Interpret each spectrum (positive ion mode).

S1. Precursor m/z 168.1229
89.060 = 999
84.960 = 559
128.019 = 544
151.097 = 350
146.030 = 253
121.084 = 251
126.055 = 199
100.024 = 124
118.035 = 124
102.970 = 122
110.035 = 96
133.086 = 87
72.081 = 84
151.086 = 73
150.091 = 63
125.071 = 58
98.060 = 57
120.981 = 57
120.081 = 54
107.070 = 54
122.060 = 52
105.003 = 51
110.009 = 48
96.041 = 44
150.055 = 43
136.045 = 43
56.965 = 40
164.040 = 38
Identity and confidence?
Tentatively Triethylene glycol, OCCOCCOCCO (C6H14O4, [M+NH4]+). Much of the strong signal is not assigned to this ion. RT 0.4 min.

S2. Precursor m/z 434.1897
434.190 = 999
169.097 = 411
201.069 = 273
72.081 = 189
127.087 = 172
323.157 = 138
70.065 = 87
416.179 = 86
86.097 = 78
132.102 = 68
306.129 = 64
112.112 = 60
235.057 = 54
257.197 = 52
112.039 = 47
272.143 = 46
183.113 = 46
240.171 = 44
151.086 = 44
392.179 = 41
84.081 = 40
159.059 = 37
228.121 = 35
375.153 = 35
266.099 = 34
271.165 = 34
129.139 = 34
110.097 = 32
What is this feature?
Ion C17H32N5O4S2+, likely [M+H]+ of C17H31N5O4S2; structure open. RT 0.4 min.
Assigned peaks: 70.065: C4H8N+; 72.081: C4H10N+; 84.081: C5H10N+; 86.097: C5H12N+; 110.097: C7H12N+; 112.039: C5H6NO2+; 112.112: C7H14N+; 127.087: C6H11N2O+; 129.139: C7H17N2+; 132.102: C6H14NO2+; 151.086: C8H11N2O+; 159.059: C6H11N2OS+; 169.097: C8H13N2O2+; 183.113: C9H15N2O2+; 240.171: C12H22N3O2+; 257.197: C12H25N4O2+; 266.099: C9H20N3O2S2+; 271.165: C13H23N2O4+; 272.143: C12H22N3O2S+; 306.129: C12H24N3O2S2+; 323.157: C12H27N4O2S2+; 375.153: C15H27N4O3S2+ (C2H5NO lost); 392.179: C15H30N5O3S2+ (C2H2O lost); 416.179: C17H30N5O3S2+ (H2O lost); 434.190: C17H32N5O4S2+ precursor

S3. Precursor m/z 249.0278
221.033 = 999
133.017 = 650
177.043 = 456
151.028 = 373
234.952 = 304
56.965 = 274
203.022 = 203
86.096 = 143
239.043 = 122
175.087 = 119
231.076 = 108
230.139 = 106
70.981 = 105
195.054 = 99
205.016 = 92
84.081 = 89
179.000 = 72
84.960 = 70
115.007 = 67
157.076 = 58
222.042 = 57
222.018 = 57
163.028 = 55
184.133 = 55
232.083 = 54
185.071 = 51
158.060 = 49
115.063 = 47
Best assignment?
Likely calcium adduct ion: CaC7H13O7+. RT 0.4 min.

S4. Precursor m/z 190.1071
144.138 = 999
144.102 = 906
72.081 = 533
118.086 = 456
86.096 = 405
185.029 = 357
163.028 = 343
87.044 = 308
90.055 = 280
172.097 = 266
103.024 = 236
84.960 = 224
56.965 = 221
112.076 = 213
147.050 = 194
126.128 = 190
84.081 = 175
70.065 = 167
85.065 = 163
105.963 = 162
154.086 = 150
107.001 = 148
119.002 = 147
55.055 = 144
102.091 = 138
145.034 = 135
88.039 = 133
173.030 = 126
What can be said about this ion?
The ion is C8H16NO4+. Likely class: Carboxylic acids and derivatives. RT 0.4 min.
Assigned peaks: 55.055: C4H7+; 70.065: C4H8N+; 72.081: C4H10N+; 84.081: C5H10N+; 85.065: C5H9O+; 86.096: C5H12N+; 87.044: C4H7O2+; 88.039: C3H6NO2+; 90.055: C3H8NO2+; 102.091: C5H12NO+ (C3H4O3 lost); 112.076: C6H10NO+ (C2H6O3 lost); 118.086: C5H12NO2+ (C3H4O2 lost); 144.102: C7H14NO2+ (CH2O2 lost); 154.086: C8H12NO2+ (2 H2O lost); 172.097: C8H14NO3+ (H2O lost)

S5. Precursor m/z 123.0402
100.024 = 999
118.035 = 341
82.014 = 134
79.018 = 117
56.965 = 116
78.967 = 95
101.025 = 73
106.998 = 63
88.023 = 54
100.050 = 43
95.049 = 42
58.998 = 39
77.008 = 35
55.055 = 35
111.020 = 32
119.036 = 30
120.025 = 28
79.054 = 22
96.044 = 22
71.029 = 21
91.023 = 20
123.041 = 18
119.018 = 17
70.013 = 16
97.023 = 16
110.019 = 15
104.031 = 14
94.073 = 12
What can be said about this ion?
Likely magnesium adduct ion: MgC4H7N2O+. RT 0.4 min.

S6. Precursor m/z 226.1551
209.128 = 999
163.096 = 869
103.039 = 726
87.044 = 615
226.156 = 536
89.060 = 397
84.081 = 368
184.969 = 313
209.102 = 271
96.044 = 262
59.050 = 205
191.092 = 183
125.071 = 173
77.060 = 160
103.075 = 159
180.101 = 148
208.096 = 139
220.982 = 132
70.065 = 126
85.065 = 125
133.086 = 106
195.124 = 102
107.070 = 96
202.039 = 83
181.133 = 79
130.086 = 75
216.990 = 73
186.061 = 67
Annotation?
Losses from the precursor: NH3 to 209.128. By mass alone: 130.086 C6H12NO2+, 125.071 C6H9N2O+, 103.075 C5H11O2+, 96.044 C5H6NO+, 89.060 C4H9O2+, 87.044 C4H7O2+, 85.065 C5H9O+, 84.081 C5H10N+, 77.060 C3H9O2+, 70.065 C4H8N+, 59.050 C3H7O+. No confident formula. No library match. RT 0.4 min.

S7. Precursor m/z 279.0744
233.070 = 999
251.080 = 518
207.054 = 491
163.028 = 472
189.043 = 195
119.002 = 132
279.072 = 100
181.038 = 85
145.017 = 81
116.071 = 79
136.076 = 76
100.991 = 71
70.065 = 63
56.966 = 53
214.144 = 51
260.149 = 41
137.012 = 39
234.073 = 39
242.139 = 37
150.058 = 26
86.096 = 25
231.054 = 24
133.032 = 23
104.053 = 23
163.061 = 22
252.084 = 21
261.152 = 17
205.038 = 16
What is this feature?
Losses from the precursor: CO to 251.080, CH2O2 to 233.070. By mass alone: 136.076 C8H10NO+, 116.071 C5H10NO2+, 70.065 C4H8N+. No confident formula. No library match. RT 0.5 min.

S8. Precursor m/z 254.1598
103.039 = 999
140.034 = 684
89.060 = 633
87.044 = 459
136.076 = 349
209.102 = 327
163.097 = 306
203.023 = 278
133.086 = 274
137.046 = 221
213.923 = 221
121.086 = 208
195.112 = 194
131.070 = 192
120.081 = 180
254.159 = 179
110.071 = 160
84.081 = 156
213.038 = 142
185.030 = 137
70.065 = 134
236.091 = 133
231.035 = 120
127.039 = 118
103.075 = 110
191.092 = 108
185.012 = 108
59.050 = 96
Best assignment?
Tentative composition C11H20N5O2+. A better scan would help confirm this. RT 0.4 min.

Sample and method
Source: Homo sapiens
Instrument: Q Exactive
Study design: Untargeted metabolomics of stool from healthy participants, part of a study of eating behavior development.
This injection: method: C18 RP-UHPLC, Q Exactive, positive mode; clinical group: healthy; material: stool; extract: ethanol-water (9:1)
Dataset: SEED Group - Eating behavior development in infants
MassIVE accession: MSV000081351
